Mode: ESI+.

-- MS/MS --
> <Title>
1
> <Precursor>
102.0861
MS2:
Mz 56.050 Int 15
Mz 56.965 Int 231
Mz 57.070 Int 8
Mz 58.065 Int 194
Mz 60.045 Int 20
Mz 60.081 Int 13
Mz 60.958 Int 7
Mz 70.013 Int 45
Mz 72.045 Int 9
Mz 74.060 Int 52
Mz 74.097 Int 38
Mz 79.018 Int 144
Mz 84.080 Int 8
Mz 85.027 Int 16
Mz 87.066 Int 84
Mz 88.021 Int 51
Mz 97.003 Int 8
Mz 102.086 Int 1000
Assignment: Not annotated. It comes off at 11.9 min.

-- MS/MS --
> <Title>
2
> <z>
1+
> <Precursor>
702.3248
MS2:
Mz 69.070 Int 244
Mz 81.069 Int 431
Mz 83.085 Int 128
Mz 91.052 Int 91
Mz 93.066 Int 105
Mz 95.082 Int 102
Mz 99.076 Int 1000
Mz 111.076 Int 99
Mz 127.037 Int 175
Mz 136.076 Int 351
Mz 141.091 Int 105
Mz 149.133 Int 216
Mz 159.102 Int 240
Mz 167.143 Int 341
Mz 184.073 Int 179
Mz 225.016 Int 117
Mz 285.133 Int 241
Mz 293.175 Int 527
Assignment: Low-mass fragments fit 83.085 C6H11+, 81.069 C6H9+. It comes off at 11.9 min.

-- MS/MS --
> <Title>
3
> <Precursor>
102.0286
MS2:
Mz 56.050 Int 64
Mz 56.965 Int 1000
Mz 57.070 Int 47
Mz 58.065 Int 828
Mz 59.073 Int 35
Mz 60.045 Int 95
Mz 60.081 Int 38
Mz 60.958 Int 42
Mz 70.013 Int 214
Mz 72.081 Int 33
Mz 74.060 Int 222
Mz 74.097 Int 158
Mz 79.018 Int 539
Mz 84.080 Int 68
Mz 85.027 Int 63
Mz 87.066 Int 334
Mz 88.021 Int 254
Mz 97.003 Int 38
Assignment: Not annotated. It comes off at 11.9 min.

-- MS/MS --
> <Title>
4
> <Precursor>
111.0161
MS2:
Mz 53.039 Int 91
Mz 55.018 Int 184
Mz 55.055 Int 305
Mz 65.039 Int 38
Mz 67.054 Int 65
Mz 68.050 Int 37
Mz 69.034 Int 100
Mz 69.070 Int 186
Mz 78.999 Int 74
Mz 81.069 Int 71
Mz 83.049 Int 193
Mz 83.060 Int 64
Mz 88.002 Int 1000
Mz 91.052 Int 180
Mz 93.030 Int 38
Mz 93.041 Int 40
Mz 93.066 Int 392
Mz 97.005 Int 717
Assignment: No annotation. It comes off at 11.9 min.

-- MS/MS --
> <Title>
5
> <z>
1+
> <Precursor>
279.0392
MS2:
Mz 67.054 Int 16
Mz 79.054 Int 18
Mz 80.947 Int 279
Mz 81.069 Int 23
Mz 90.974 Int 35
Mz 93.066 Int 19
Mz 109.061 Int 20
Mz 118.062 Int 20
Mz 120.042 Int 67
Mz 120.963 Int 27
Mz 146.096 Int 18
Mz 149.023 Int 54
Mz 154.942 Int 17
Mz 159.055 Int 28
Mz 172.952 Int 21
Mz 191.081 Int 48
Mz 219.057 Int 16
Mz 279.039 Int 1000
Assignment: Unknown. It comes off at 12.0 min.

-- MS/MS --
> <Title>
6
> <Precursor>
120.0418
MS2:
Mz 65.039 Int 195 [C5H5+ (loss of H2NNaO)]
Mz 92.047 Int 1000 [C4H7NNa+ (loss of CO)]
Mz 102.086 Int 22
Mz 103.049 Int 35
Mz 110.056 Int 33
Mz 120.042 Int 767 [C5H7NNaO+ (precursor)]
Assignment: Ion formula probably C5H7NNaO+. Estimated probability 0.55. It comes off at 12.0 min.

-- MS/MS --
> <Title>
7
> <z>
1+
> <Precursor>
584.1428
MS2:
Mz 92.047 Int 76
Mz 106.024 Int 104
Mz 120.042 Int 1000
Mz 124.038 Int 106
Mz 166.050 Int 132 [C8H8NO3+]
Mz 184.073 Int 25
Mz 228.065 Int 26
Mz 330.037 Int 70
Assignment: [M+H]+ of C27H26N3O10P; a weak lead is Nc1ccccc1C(=O)OC1C(OP(=O)(O)O)C(O)C(COC(=O)c2cccnc2)OC1n1ccc2ccccc21 or something close to it. Likely class: Indoles and derivatives. Estimated probability 0.52. It comes off at 12.0 min.
Chance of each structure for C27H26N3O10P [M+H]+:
- Nc1ccccc1C(=O)OC1C(OP(=O)(O)O)C(O)C(COC(=O)c2cccnc2)OC1n1ccc2ccccc21: 23%
- Nc1ccccc1C(=O)OCC1OC(n2ccc3ccccc32)C(OC(=O)c2cccnc2)C(OP(=O)(O)O)C1O: 11%
- not listed: 66%

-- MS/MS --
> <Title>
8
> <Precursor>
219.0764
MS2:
Mz 106.060 Int 91
Mz 117.054 Int 24
Mz 131.059 Int 66 [C8H7N2+ (loss of C3H4O3)]
Mz 134.059 Int 43 [C8H8NO+ (loss of C3H3NO2)]
Mz 159.055 Int 1000 [C9H7N2O+ (loss of C2H4O2)]
Mz 160.063 Int 49
Mz 187.050 Int 48 [C10H7N2O2+ (loss of CH4O)]
Mz 191.081 Int 578 [C10H11N2O2+ (loss of CO)]
Mz 219.076 Int 266 [C11H11N2O3+ (precursor)]
Assignment: Likely formula C11H10N2O3 ([M+H]+, ion C11H11N2O3+). Estimated probability 0.80. It comes off at 12.0 min.
Chance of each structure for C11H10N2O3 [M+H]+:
- methyl 2-(3-cyano-N-methylanilino)-2-oxoacetate, COC(=O)C(=O)N(C)c1cccc(C#N)c1: 11%
- methyl 2-(2-cyano-N-methylanilino)-2-oxoacetate, COC(=O)C(=O)N(C)c1ccccc1C#N: 6%
- methyl 2-(4-cyano-N-methylanilino)-2-oxoacetate, COC(=O)C(=O)N(C)c1ccc(C#N)cc1: 4%
- methyl 2-(1H-indol-3-ylamino)-2-oxoacetate, COC(=O)C(=O)Nc1c[nH]c2ccccc12: 4%
- not listed: 75%

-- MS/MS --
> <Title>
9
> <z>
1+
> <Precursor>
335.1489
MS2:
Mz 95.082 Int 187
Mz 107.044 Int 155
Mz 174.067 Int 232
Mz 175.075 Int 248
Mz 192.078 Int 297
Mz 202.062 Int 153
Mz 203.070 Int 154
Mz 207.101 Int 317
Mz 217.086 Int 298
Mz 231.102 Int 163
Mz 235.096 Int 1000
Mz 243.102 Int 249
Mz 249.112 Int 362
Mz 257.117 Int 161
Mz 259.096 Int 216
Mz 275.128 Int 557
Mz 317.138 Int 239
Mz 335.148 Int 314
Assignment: The ion is C18H23O6+. It comes off at 12.1 min.

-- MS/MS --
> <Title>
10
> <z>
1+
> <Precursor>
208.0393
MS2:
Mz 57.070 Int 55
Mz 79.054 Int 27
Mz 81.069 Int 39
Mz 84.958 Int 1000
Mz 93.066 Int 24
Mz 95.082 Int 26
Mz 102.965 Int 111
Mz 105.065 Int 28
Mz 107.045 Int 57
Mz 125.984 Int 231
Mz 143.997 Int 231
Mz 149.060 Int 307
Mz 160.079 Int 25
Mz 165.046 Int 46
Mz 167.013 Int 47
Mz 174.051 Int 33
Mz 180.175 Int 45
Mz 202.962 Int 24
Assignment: Reads as inorganic or metal-containing ion. Estimated probability 0.80. It comes off at 12.1 min.

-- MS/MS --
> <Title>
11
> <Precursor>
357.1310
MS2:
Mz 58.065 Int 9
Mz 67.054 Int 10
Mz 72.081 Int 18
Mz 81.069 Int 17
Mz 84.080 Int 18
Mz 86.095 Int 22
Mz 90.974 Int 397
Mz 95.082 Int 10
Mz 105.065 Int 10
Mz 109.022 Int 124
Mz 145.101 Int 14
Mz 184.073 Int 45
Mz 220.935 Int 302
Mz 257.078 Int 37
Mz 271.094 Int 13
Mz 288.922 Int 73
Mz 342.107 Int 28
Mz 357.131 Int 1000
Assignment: Ion formula probably C18H22NaO6+. A better scan would help confirm this. It comes off at 12.1 min.

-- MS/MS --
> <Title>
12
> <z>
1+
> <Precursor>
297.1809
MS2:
Mz 53.039 Int 136 [C4H5+]
Mz 67.054 Int 143 [C5H7+]
Mz 69.070 Int 227 [C5H9+]
Mz 79.054 Int 75 [C6H7+]
Mz 81.033 Int 768 [C5H5O+]
Mz 81.069 Int 168 [C6H9+]
Mz 83.049 Int 110 [C5H7O+]
Mz 83.060 Int 309 [C4H7N2+]
Mz 84.043 Int 196 [C4H6NO+]
Mz 93.067 Int 52
Mz 95.046 Int 251
Mz 101.066 Int 234
Mz 105.065 Int 49 [C3H9N2O2+]
Mz 129.064 Int 1000
Mz 133.100 Int 72 [C10H13+]
Mz 151.112 Int 939 [C10H15O+]
Mz 168.138 Int 72 [C10H18NO+]
Mz 232.928 Int 46
Assignment: Likely formula C15H24N2O4 ([M+H]+, ion C15H25N2O4+). Likely class: Carboxylic acids and derivatives. Estimated probability 0.98. It comes off at 12.1 min.

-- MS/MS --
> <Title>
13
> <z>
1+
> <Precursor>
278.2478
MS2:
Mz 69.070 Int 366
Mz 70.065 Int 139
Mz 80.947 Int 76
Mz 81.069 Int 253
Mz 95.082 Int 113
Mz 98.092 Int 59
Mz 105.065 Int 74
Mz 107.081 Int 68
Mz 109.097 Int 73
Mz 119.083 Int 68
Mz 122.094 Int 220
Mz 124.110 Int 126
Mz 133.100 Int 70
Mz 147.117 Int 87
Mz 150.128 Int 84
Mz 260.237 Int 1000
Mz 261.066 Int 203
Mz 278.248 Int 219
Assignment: Ion formula probably C18H32NO+. Another ion of the same compound would help confirm this. It comes off at 12.2 min.

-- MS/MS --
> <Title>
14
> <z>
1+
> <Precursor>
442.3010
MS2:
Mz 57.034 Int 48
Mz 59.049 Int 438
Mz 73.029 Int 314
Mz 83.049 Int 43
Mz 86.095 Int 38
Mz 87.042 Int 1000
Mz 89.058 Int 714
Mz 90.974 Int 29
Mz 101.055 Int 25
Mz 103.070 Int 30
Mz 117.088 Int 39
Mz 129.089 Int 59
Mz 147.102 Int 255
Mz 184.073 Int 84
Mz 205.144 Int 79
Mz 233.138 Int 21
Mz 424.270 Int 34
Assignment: Ion formula probably C20H44NO9+. This spectrum alone may not be enough to confirm it. Much of the strong signal is not assigned to this ion. It comes off at 12.2 min.

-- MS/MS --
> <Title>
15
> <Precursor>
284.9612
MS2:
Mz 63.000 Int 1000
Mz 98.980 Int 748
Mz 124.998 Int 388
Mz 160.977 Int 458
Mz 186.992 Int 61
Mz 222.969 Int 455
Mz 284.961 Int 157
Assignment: Likely formula C6H12Cl3O4P ([M+H]+, ion C6H13Cl3O4P+). It comes off at 12.2 min.

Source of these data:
Source: Caenorhabditis elegans
Instrument: Q Exactive HF
Sample: genotype: cest-33 mutant; material: worm body (endo-metabolome); method: positive ion mode
Project: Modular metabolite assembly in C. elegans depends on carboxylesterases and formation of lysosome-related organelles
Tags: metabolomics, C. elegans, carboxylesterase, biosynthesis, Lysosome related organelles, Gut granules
